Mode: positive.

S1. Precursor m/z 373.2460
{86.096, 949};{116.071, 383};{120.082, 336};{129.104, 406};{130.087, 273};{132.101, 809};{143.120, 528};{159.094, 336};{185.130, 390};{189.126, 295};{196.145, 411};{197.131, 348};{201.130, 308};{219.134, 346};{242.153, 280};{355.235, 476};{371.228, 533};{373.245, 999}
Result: Ion formula probably C17H33N4O5+. A better scan would help confirm this. Confidence 0.70. tR 2.5 min.
Assigned peaks: 373.245 = precursor; 355.235 = C17H31N4O4+ (loss of H2O); 219.134 = C9H19N2O4+; 201.130 = C14H17O+; 197.131 = C10H17N2O2+; 196.145 = C10H18N3O+; 185.130 = C9H17N2O2+; 143.120 = C7H15N2O+; 130.087 = C6H12NO2+; 129.104 = C6H13N2O+; 120.082 = C8H10N+; 116.071 = C5H10NO2+; 86.096 = C5H12N+
Ranked candidates for C17H32N4O5 [M+H]+: Leu-Gln-Leu, CC(C)CC(N)C(=O)NC(CCC(N)=O)C(=O)NC(CC(C)C)C(=O)O: 0.05; Gln-Ile-Leu, CCC(C)C(NC(=O)C(N)CCC(N)=O)C(=O)NC(CC(C)C)C(=O)O: 0.04; CCC(C)C(NC(=O)C(NC(=O)C(CCN)NC=O)C(C)CC)C(=O)O (in silico): 0.03; Gln-Ile-Ile, CCC(C)C(NC(=O)C(NC(=O)C(N)CCC(N)=O)C(C)CC)C(=O)O: 0.03; other: 0.85

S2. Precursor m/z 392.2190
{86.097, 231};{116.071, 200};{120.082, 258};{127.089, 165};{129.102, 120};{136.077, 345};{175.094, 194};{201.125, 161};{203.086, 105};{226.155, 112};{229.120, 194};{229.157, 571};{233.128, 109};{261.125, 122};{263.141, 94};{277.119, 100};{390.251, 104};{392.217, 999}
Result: Likely formula C20H29N3O5 ([M+H]+, ion C20H30N3O5+). Confidence 0.75. tR 2.5 min.
Assigned peaks: 392.217 = precursor; 277.119 = C14H17N2O4+; 261.125 = C14H17N2O3+; 233.128 = C13H17N2O2+; 229.157 = C11H21N2O3+; 229.120 = C10H17N2O4+; 226.155 = C11H20N3O2+; 203.086 = C16H11+; 201.125 = C9H17N2O3+; 136.077 = C8H10NO+; 129.102 = C6H13N2O+; 127.089 = C6H11N2O+; 120.082 = C8H10N+; 116.071 = C5H10NO2+; 86.097 = C5H12N+
Ranked candidates for C20H29N3O5 [M+H]+: Tyr-Pro-Ile, CCC(C)C(NC(=O)C1CCCN1C(=O)C(N)Cc1ccc(O)cc1)C(=O)O: 0.08; Tyr-Pro-Leu, CC(C)CC(NC(=O)C1CCCN1C(=O)C(N)Cc1ccc(O)cc1)C(=O)O: 0.07; other: 0.85

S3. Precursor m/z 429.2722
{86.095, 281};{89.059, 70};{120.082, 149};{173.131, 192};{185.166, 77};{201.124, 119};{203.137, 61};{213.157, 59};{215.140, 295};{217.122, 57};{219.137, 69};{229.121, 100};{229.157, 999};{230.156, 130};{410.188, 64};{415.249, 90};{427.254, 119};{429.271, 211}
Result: Likely formula C20H36N4O6 ([M+H]+, ion C20H37N4O6+). Confidence 0.77. tR 2.6 min.
Assigned peaks: 429.271 = precursor; 230.156 = C15H20NO+; 229.157 = C11H21N2O3+; 215.140 = C10H19N2O3+; 201.124 = C9H17N2O3+; 185.166 = C10H21N2O+; 173.131 = C8H17N2O2+; 120.082 = C8H10N+; 86.095 = C5H12N+

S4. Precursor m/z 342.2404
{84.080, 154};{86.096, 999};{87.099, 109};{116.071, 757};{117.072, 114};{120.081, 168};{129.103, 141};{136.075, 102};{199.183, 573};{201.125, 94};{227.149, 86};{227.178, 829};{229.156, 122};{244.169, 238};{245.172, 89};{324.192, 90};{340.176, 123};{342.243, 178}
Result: Likely formula C17H31N3O4 ([M+H]+, ion C17H32N3O4+). A better scan would help confirm this. Confidence 0.72. tR 2.5 min.
Assigned peaks: 342.243 = precursor; 229.156 = C11H21N2O3+; 227.178 = C12H23N2O2+; 201.125 = C9H17N2O3+; 199.183 = C11H23N2O+; 136.075 = C8H10NO+; 129.103 = C6H13N2O+; 120.081 = C8H10N+; 116.071 = C5H10NO2+; 86.096 = C5H12N+; 84.080 = C5H10N+
Ranked candidates for C17H31N3O4 [M+H]+: Ile-Leu-Pro, CCC(C)C(N)C(=O)NC(CC(C)C)C(=O)N1CCCC1C(=O)O: 0.14; Leu-Leu-Pro, CC(C)CC(N)C(=O)NC(CC(C)C)C(=O)N1CCCC1C(=O)O: 0.11; Leu-Ile-Pro, CCC(C)C(NC(=O)C(N)CC(C)C)C(=O)N1CCCC1C(=O)O: 0.11; Ile-Ile-Pro, CCC(C)C(N)C(=O)NC(C(=O)N1CCCC1C(=O)O)C(C)CC: 0.10; other: 0.54

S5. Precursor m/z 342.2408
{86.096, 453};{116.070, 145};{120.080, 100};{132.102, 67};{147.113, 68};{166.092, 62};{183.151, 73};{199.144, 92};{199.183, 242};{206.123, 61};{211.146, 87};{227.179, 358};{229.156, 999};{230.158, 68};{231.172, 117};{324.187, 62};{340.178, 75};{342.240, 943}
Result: Likely diprotin A, CCC(C)C(N)C(=O)N1CCCC1C(=O)NC(C(=O)O)C(C)CC or a close isomer (C17H31N3O4, [M+H]+). Likely class: Carboxylic acids and derivatives. Confidence 0.88. tR 2.7 min.
Assigned peaks: 342.240 = precursor; 231.172 = C11H23N2O3+; 229.156 = C11H21N2O3+; 227.179 = C12H23N2O2+; 211.146 = C11H19N2O2+; 199.183 = C11H23N2O+; 199.144 = C10H19N2O2+; 183.151 = C10H19N2O+; 147.113 = C6H15N2O2+; 132.102 = C6H14NO2+; 120.080 = C8H10N+; 116.070 = C5H10NO2+; 86.096 = C5H12N+
Ranked candidates for C17H31N3O4 [M+H]+: diprotin A, CCC(C)C(N)C(=O)N1CCCC1C(=O)NC(C(=O)O)C(C)CC: 0.31; Leu-Pro-Ile, CCC(C)C(NC(=O)C1CCCN1C(=O)C(N)CC(C)C)C(=O)O: 0.06; Ile-Pro-Leu, CCC(C)C(N)C(=O)N1CCCC1C(=O)NC(CC(C)C)C(=O)O: 0.04; Leu-Pro-Leu, CC(C)CC(N)C(=O)N1CCCC1C(=O)NC(CC(C)C)C(=O)O: 0.03; other: 0.56

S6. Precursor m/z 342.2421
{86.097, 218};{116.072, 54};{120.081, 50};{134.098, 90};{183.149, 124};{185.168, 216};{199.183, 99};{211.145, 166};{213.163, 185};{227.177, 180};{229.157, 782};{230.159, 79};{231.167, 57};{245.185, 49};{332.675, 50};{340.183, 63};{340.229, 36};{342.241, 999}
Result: [M+H]+ of C17H31N3O4; a weak lead is diprotin A, CCC(C)C(N)C(=O)N1CCCC1C(=O)NC(C(=O)O)C(C)CC or something close to it. Likely class: Carboxylic acids and derivatives. Confidence 0.60. tR 2.8 min.
Assigned peaks: 342.241 = precursor; 245.185 = C12H25N2O3+ (loss of C5H7NO); 229.157 = C11H21N2O3+; 227.177 = C12H23N2O2+; 213.163 = C16H21+; 211.145 = C11H19N2O2+; 199.183 = C11H23N2O+; 185.168 = C10H21N2O+; 183.149 = C10H19N2O+; 134.098 = C9H12N+; 120.081 = C8H10N+; 116.072 = C5H10NO2+; 86.097 = C5H12N+
Ranked candidates for C17H31N3O4 [M+H]+: diprotin A, CCC(C)C(N)C(=O)N1CCCC1C(=O)NC(C(=O)O)C(C)CC: 0.15; other: 0.85

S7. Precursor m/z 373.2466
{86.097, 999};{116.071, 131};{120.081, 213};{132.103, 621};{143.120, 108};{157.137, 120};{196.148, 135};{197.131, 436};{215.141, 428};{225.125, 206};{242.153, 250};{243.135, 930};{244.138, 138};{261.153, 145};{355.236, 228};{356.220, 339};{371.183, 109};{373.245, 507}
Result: [M+H]+ of C17H32N4O5; a weak lead is Gln-Leu-Ile, CCC(C)C(NC(=O)C(CC(C)C)NC(=O)C(N)CCC(N)=O)C(=O)O or something close to it. Confidence 0.50. tR 2.7 min.
Assigned peaks: 373.245 = precursor; 356.220 = C17H30N3O5+ (loss of NH3); 355.236 = C17H31N4O4+ (loss of H2O); 243.135 = C11H19N2O4+; 225.125 = C11H17N2O3+; 215.141 = C10H19N2O3+; 197.131 = C10H17N2O2+; 143.120 = C7H15N2O+; 132.103 = C6H14NO2+; 120.081 = C8H10N+; 116.071 = C5H10NO2+; 86.097 = C5H12N+
Ranked candidates for C17H32N4O5 [M+H]+: Gln-Leu-Leu, CC(C)CC(NC(=O)C(CC(C)C)NC(=O)C(N)CCC(N)=O)C(=O)O: 0.06; Gln-Ile-Leu, CCC(C)C(NC(=O)C(N)CCC(N)=O)C(=O)NC(CC(C)C)C(=O)O: 0.04; Gln-Leu-Ile, CCC(C)C(NC(=O)C(CC(C)C)NC(=O)C(N)CCC(N)=O)C(=O)O: 0.03; other: 0.87

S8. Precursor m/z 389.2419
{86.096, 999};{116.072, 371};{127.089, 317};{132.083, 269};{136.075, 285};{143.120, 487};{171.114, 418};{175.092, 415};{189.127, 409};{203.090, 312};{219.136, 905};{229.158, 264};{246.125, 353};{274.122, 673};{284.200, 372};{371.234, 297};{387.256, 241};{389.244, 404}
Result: Likely formula C17H32N4O6 ([M+H]+, ion C17H33N4O6+). Likely class: Polypeptides. A better scan would help confirm this. Confidence 0.87. tR 2.5 min.
Assigned peaks: 389.244 = precursor; 371.234 = C17H31N4O5+ (loss of H2O); 284.200 = C14H26N3O3+; 219.136 = C9H19N2O4+; 171.114 = C8H15N2O2+; 143.120 = C7H15N2O+; 136.075 = C8H10NO+; 132.083 = C9H10N+; 127.089 = C6H11N2O+; 116.072 = C5H10NO2+; 86.096 = C5H12N+

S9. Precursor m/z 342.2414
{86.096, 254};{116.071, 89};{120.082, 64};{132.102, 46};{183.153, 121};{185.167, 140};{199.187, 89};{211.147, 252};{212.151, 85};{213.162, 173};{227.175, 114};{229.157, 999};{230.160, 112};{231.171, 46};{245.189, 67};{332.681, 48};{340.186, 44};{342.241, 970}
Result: [M+H]+ of C17H31N3O4; a weak lead is diprotin A, CCC(C)C(N)C(=O)N1CCCC1C(=O)NC(C(=O)O)C(C)CC or something close to it. Likely class: Carboxylic acids and derivatives. Confidence 0.61. tR 2.8 min.
Assigned peaks: 342.241 = precursor; 245.189 = C12H25N2O3+ (loss of C5H7NO); 231.171 = C11H23N2O3+; 227.175 = C12H23N2O2+; 213.162 = C11H21N2O2+; 185.167 = C10H21N2O+; 132.102 = C6H14NO2+; 120.082 = C8H10N+; 116.071 = C5H10NO2+; 86.096 = C5H12N+
Ranked candidates for C17H31N3O4 [M+H]+: diprotin A, CCC(C)C(N)C(=O)N1CCCC1C(=O)NC(C(=O)O)C(C)CC: 0.16; other: 0.84

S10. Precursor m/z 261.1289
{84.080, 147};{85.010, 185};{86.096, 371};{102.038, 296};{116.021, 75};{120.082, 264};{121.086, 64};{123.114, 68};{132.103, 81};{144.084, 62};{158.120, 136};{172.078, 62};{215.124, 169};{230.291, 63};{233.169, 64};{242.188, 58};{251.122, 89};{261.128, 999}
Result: Ion formula probably C11H21N2O3S+. A better scan would help confirm this. Confidence 0.68. tR 2.6 min.
Assigned peaks: 261.128 = precursor; 215.124 = C10H19N2OS+ (loss of CH2O2); 172.078 = C8H14NOS+ (loss of C3H7NO2); 158.120 = C8H16NO2+; 144.084 = C7H14NS+; 132.103 = C6H14NO2+; 120.082 = C8H10N+; 102.038 = C4H8NS+; 86.096 = C5H12N+; 85.010 = C4H5S+; 84.080 = C5H10N+

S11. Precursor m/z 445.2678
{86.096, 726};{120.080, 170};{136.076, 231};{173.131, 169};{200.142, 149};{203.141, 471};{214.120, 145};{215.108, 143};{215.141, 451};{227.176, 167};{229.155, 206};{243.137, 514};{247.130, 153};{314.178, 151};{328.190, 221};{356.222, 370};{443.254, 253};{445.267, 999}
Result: Likely formula C20H36N4O7 ([M+H]+, ion C20H37N4O7+). A better scan would help confirm this. Confidence 0.92. tR 2.6 min.
Assigned peaks: 445.267 = precursor; 356.222 = C17H30N3O5+ (loss of C3H7NO2); 328.190 = C15H26N3O5+; 314.178 = C19H24NO3+; 247.130 = C10H19N2O5+; 229.155 = C11H21N2O3+; 227.176 = C12H23N2O2+; 215.141 = C10H19N2O3+; 215.108 = C14H15O2+; 214.120 = C9H16N3O3+; 203.141 = C9H19N2O3+; 173.131 = C8H17N2O2+; 136.076 = C8H10NO+; 120.080 = C8H10N+; 86.096 = C5H12N+

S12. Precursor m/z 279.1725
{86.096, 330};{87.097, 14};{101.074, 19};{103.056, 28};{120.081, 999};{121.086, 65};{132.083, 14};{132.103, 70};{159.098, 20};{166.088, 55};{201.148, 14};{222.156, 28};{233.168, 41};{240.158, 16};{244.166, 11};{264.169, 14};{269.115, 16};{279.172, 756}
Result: [M+H]+ of C15H22N2O3; a weak lead is H-Phe-Leu-OH, CC(C)CC(NC(=O)C(N)Cc1ccccc1)C(=O)O or something close to it. Likely class: Carboxylic acids and derivatives. Confidence 0.55. tR 2.7 min.
Assigned peaks: 279.172 = precursor; 233.168 = C14H21N2O+ (loss of CH2O2); 166.088 = C9H12NO2+; 132.103 = C6H14NO2+; 120.081 = C8H10N+; 86.096 = C5H12N+

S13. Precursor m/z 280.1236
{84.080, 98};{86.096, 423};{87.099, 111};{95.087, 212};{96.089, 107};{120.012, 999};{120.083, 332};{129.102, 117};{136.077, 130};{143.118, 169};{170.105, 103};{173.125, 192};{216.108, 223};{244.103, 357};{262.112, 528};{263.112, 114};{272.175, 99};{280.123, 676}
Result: Likely formula C11H21NO5S ([M+H]+, ion C11H22NO5S+). Likely class: Carboxylic acids and derivatives. A better scan would help confirm this. Confidence 0.83. tR 2.4 min.
Assigned peaks: 280.123 = precursor; 262.112 = C11H20NO4S+ (loss of H2O); 244.103 = C11H18NO3S+ (loss of 2 H2O); 216.108 = C10H18NO2S+ (loss of CH2O2 + H2O); 136.077 = C8H10NO+; 120.012 = C3H6NO2S+; 95.087 = C7H11+; 86.096 = C5H12N+; 84.080 = C5H10N+
Ranked candidates for C11H21NO5S [M+H]+: CCCCCC(O)C(SCC(N)C(=O)O)C(=O)O (in silico): 0.10; other: 0.90

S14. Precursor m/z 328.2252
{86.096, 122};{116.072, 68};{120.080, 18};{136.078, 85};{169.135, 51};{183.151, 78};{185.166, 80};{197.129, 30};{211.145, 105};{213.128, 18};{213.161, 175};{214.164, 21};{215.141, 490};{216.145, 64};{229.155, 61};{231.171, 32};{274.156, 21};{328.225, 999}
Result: [M+H]+ of C16H29N3O4; a weak lead is Ile-Pro-Val, CCC(C)C(N)C(=O)N1CCCC1C(=O)NC(C(=O)O)C(C)C or something close to it. Confidence 0.51. tR 2.4 min.
Assigned peaks: 328.225 = precursor; 231.171 = C11H23N2O3+ (loss of C5H7NO); 229.155 = C11H21N2O3+ (loss of C5H9NO); 215.141 = C10H19N2O3+; 213.161 = C11H21N2O2+; 211.145 = C11H19N2O2+; 197.129 = C10H17N2O2+; 185.166 = C10H21N2O+; 183.151 = C10H19N2O+; 169.135 = C9H17N2O+; 136.078 = C8H10NO+; 116.072 = C5H10NO2+; 86.096 = C5H12N+
Ranked candidates for C16H29N3O4 [M+H]+: Ile-Pro-Val, CCC(C)C(N)C(=O)N1CCCC1C(=O)NC(C(=O)O)C(C)C: 0.14; Leu-Pro-Val, CC(C)CC(N)C(=O)N1CCCC1C(=O)NC(C(=O)O)C(C)C: 0.06; Leu-Val-Pro, CC(C)CC(N)C(=O)NC(C(=O)N1CCCC1C(=O)O)C(C)C: 0.03; other: 0.77

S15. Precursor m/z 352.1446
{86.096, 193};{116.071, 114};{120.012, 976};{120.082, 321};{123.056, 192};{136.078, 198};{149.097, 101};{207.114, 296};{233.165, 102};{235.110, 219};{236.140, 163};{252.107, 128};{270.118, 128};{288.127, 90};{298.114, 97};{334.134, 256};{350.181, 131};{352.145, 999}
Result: Likely formula C14H25NO7S ([M+H]+, ion C14H26NO7S+). A better scan would help confirm this. Confidence 0.72. tR 2.4 min.
Assigned peaks: 352.145 = precursor; 334.134 = C14H24NO6S+ (loss of H2O); 298.114 = C14H20NO4S+ (loss of 3 H2O); 288.127 = C13H22NO4S+ (loss of CH2O2 + H2O); 270.118 = C13H20NO3S+ (loss of CH6O4); 149.097 = C10H13O+; 120.082 = C8H10N+; 120.012 = C3H6NO2S+; 116.071 = C5H10NO2+; 86.096 = C5H12N+

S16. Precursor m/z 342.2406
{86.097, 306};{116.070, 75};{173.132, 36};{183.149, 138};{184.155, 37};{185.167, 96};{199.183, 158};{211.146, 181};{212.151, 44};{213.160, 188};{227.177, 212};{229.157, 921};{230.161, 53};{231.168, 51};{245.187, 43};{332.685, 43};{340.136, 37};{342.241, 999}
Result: [M+H]+ of C17H31N3O4; a weak lead is diprotin A, CCC(C)C(N)C(=O)N1CCCC1C(=O)NC(C(=O)O)C(C)CC or something close to it. Likely class: Carboxylic acids and derivatives. Confidence 0.60. tR 2.7 min.
Assigned peaks: 342.241 = precursor; 245.187 = C12H25N2O3+ (loss of C5H7NO); 227.177 = C12H23N2O2+; 213.160 = C11H21N2O2+; 211.146 = C11H19N2O2+; 199.183 = C11H23N2O+; 185.167 = C10H21N2O+; 183.149 = C10H19N2O+; 116.070 = C5H10NO2+; 86.097 = C5H12N+
Ranked candidates for C17H31N3O4 [M+H]+: diprotin A, CCC(C)C(N)C(=O)N1CCCC1C(=O)NC(C(=O)O)C(C)CC: 0.15; other: 0.85

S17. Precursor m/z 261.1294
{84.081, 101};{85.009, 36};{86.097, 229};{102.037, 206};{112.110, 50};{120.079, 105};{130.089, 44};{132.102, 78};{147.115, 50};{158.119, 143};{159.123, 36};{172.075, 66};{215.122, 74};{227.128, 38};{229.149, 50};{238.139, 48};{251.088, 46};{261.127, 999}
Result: Ion formula probably C11H21N2O3S+. Confidence 0.80. tR 2.6 min.
Assigned peaks: 261.127 = precursor; 215.122 = C10H19N2OS+ (loss of CH2O2); 158.119 = C8H16NO2+; 147.115 = C6H15N2O2+; 132.102 = C6H14NO2+; 102.037 = C4H8NS+; 86.097 = C5H12N+; 84.081 = C5H10N+

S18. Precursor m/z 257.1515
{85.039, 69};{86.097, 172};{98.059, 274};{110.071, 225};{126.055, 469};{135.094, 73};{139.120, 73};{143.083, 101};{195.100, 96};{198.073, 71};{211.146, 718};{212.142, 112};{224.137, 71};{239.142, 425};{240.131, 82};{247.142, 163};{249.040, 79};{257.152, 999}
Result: Ion formula probably C12H21N2O4+. A better scan would help confirm this. Confidence 0.75. tR 2.5 min.
Assigned peaks: 257.152 = precursor; 239.142 = C12H19N2O3+ (loss of H2O); 211.146 = C11H19N2O2+ (loss of CH2O2); 143.083 = C6H11N2O2+; 126.055 = C6H8NO2+; 98.059 = C5H8NO+; 86.097 = C5H12N+; 85.039 = C3H5N2O+
Ranked candidates for C12H20N2O4 [M+H]+: 2-amino-3-(4-hexyl-3-oxo-1,2-oxazol-5-yl)propanoic acid, CCCCCCc1c(CC(N)C(=O)O)o[nH]c1=O: 0.06; CCC(C)C(NC(=O)C1CCC(=O)NC1)C(=O)O: 0.03; CC(C)CC(NC(=O)C1CCC(=O)NC1)C(=O)O: 0.03; other: 0.88

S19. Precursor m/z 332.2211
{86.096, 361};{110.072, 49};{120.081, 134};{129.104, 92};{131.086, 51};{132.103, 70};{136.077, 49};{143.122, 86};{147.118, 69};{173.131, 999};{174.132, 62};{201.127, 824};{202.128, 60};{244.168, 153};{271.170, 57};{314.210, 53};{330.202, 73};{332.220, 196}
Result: Ion formula probably C15H30N3O5+. A better scan would help confirm this. Confidence 0.69. tR 2.8 min.
Assigned peaks: 332.220 = precursor; 314.210 = C15H28N3O4+ (loss of H2O); 271.170 = C13H23N2O4+ (loss of C2H7NO); 244.168 = C11H22N3O3+ (loss of C4H8O2); 173.131 = C8H17N2O2+; 147.118 = C11H15+; 136.077 = C8H10NO+; 132.103 = C6H14NO2+; 131.086 = C10H11+; 129.104 = C6H13N2O+; 120.081 = C8H10N+; 110.072 = C5H8N3+; 86.096 = C5H12N+
Ranked candidates for C15H29N3O5 [M+H]+: Ser-Leu-Leu, CC(C)CC(NC(=O)C(CC(C)C)NC(=O)C(N)CO)C(=O)O: 0.11; Ser-Ile-Ile, CCC(C)C(NC(=O)C(NC(=O)C(N)CO)C(C)CC)C(=O)O: 0.07; Ser-Ile-Leu, CCC(C)C(NC(=O)C(N)CO)C(=O)NC(CC(C)C)C(=O)O: 0.06; Thr-Val-Leu, CC(C)CC(NC(=O)C(NC(=O)C(N)C(C)O)C(C)C)C(=O)O: 0.05; Ser-Leu-Ile, CCC(C)C(NC(=O)C(CC(C)C)NC(=O)C(N)CO)C(=O)O: 0.05; other: 0.66

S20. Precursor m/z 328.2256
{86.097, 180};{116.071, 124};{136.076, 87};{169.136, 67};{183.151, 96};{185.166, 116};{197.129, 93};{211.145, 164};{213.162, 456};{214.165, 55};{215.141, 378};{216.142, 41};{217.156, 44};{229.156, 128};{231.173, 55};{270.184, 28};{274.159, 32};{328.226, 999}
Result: [M+H]+ of C16H29N3O4; a weak lead is Ile-Pro-Val, CCC(C)C(N)C(=O)N1CCCC1C(=O)NC(C(=O)O)C(C)C or something close to it. Confidence 0.51. tR 2.4 min.
Assigned peaks: 328.226 = precursor; 270.184 = C13H24N3O3+ (loss of C3H6O); 231.173 = C11H23N2O3+ (loss of C5H7NO); 229.156 = C11H21N2O3+ (loss of C5H9NO); 217.156 = C10H21N2O3+; 215.141 = C10H19N2O3+; 213.162 = C11H21N2O2+; 211.145 = C11H19N2O2+; 197.129 = C10H17N2O2+; 185.166 = C10H21N2O+; 183.151 = C10H19N2O+; 169.136 = C9H17N2O+; 136.076 = C8H10NO+; 116.071 = C5H10NO2+; 86.097 = C5H12N+
Ranked candidates for C16H29N3O4 [M+H]+: Ile-Pro-Val, CCC(C)C(N)C(=O)N1CCCC1C(=O)NC(C(=O)O)C(C)C: 0.14; Leu-Pro-Val, CC(C)CC(N)C(=O)N1CCCC1C(=O)NC(C(=O)O)C(C)C: 0.06; Leu-Val-Pro, CC(C)CC(N)C(=O)NC(C(=O)N1CCCC1C(=O)O)C(C)C: 0.03; other: 0.77

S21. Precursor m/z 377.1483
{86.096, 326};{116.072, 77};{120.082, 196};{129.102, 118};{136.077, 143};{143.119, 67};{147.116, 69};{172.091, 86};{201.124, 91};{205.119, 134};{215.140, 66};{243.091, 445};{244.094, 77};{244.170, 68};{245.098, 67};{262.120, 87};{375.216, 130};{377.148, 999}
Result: [M+H]+ of C17H20N4O6; best candidate, uncertain: Riboflavin, Cc1cc2nc3c(=O)[nH]c(=O)nc-3n(CC(O)C(O)C(O)CO)c2cc1C. Likely class: Pteridines and derivatives. A better scan would help confirm this. Confidence 0.54. tR 2.4 min.
Assigned peaks: 377.148 = precursor; 262.120 = C13H16N3O3+; 243.091 = C12H11N4O2+; 201.124 = C9H17N2O3+; 147.116 = C11H15+; 143.119 = C7H15N2O+; 136.077 = C8H10NO+; 129.102 = C6H13N2O+; 120.082 = C8H10N+; 116.072 = C5H10NO2+; 86.096 = C5H12N+
Ranked candidates for C17H20N4O6 [M+H]+: Riboflavin, Cc1cc2nc3c(=O)[nH]c(=O)nc-3n(CC(O)C(O)C(O)CO)c2cc1C: 0.54; Cc1cc2nc(-c3nnco3)c(=O)n(CC(O)C(O)C(O)CO)c2cc1C: 0.08; Cc1cc2nc3[nH]c(=O)n(CC(O)C(O)C(O)CO)c(=O)c3nc2cc1C: 0.05; Cc1cccc2c1nc1c(=O)n(C)c(=O)nc-1n2CC(O)C(O)C(O)CO: 0.04; other: 0.29

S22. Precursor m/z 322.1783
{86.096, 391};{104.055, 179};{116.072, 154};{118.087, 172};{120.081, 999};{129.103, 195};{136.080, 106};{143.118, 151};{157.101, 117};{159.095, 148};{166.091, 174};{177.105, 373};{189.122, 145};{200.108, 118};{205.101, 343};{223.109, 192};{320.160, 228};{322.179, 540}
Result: [M+H]+ of C16H23N3O4; a weak lead is Gly-Phe-Val, CC(C)C(NC(=O)C(Cc1ccccc1)NC(=O)CN)C(=O)O or something close to it. Confidence 0.51. tR 2.4 min.
Assigned peaks: 322.179 = precursor; 223.109 = C11H15N2O3+ (loss of C5H9NO); 200.108 = C13H14NO+; 189.122 = C8H17N2O3+; 157.101 = C12H13+; 143.118 = C7H15N2O+; 129.103 = C6H13N2O+; 120.081 = C8H10N+; 118.087 = C5H12NO2+; 116.072 = C5H10NO2+; 86.096 = C5H12N+
Ranked candidates for C16H23N3O4 [M+H]+: Gly-Phe-Val, CC(C)C(NC(=O)C(Cc1ccccc1)NC(=O)CN)C(=O)O: 0.51; other: 0.49

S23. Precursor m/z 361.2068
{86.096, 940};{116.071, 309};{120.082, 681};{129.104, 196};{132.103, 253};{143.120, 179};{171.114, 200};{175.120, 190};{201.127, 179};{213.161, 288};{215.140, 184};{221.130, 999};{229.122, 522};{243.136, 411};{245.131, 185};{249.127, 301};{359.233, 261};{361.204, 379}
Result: Ion formula probably C15H29N4O6+. Another ion of the same compound would help confirm this. Confidence 0.51. tR 2.4 min.
Assigned peaks: 249.127 = C13H17N2O3+; 245.131 = C14H17N2O2+; 243.136 = C11H19N2O4+; 221.130 = C12H17N2O2+; 215.140 = C10H19N2O3+; 213.161 = C11H21N2O2+; 175.120 = C6H15N4O2+; 171.114 = C8H15N2O2+; 143.120 = C7H15N2O+; 132.103 = C6H14NO2+; 129.104 = C6H13N2O+; 120.082 = C8H10N+; 116.071 = C5H10NO2+; 86.096 = C5H12N+

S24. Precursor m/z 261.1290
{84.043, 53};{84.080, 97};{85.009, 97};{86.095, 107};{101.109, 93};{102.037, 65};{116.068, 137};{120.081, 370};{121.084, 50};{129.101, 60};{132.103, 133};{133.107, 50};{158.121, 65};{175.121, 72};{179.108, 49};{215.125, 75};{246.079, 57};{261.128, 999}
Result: Ion formula probably C11H21N2O3S+. A better scan would help confirm this. Confidence 0.74. tR 2.6 min.
Assigned peaks: 261.128 = precursor; 215.125 = C10H19N2OS+ (loss of CH2O2); 179.108 = C11H15O2+ (loss of H6N2OS); 132.103 = C6H14NO2+; 129.101 = C6H13N2O+; 120.081 = C8H10N+; 102.037 = C4H8NS+; 101.109 = C5H13N2+; 84.080 = C5H10N+

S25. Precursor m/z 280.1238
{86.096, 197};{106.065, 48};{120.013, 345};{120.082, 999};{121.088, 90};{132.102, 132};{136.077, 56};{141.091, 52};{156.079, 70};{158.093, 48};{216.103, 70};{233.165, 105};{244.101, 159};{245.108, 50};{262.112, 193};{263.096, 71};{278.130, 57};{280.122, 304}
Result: Likely formula C11H21NO5S ([M+H]+, ion C11H22NO5S+). Likely class: Carboxylic acids and derivatives. A better scan would help confirm this. Confidence 0.86. tR 2.4 min.
Assigned peaks: 280.122 = precursor; 263.096 = C11H19O5S+ (loss of NH3); 262.112 = C11H20NO4S+ (loss of H2O); 244.101 = C11H18NO3S+ (loss of 2 H2O); 141.091 = C8H13O2+; 136.077 = C8H10NO+; 132.102 = C6H14NO2+; 121.088 = C5H13O3+; 120.082 = C8H10N+; 120.013 = C3H6NO2S+; 106.065 = C7H8N+; 86.096 = C5H12N+
Ranked candidates for C11H21NO5S [M+H]+: CCCCCC(O)C(SCC(N)C(=O)O)C(=O)O (in silico): 0.12; other: 0.88

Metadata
Sample origin: Mus musculus
MS platform: maXis
Preparation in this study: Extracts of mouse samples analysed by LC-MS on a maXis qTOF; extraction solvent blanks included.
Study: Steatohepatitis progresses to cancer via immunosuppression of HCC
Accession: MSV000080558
